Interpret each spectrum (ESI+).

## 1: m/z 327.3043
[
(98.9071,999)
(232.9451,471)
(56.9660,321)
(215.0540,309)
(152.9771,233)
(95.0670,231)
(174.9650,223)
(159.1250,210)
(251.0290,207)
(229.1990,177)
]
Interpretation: Unknown. tR 2619 s.

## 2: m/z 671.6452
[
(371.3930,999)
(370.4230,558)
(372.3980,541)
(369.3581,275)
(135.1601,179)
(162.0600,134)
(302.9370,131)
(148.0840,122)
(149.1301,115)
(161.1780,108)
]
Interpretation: Unassigned. tR 2621 s.

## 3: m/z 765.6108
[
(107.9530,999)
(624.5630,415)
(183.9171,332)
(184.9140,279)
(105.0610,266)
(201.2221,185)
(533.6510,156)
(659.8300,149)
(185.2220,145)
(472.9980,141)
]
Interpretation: Best ion formula, uncertain: C41H86N2O8P+. Much of the strong signal is not assigned to this ion. tR 2622 s.

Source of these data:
Organism or sample type: Homo sapiens
Instrument: Orbitrap Eclipse
Preparation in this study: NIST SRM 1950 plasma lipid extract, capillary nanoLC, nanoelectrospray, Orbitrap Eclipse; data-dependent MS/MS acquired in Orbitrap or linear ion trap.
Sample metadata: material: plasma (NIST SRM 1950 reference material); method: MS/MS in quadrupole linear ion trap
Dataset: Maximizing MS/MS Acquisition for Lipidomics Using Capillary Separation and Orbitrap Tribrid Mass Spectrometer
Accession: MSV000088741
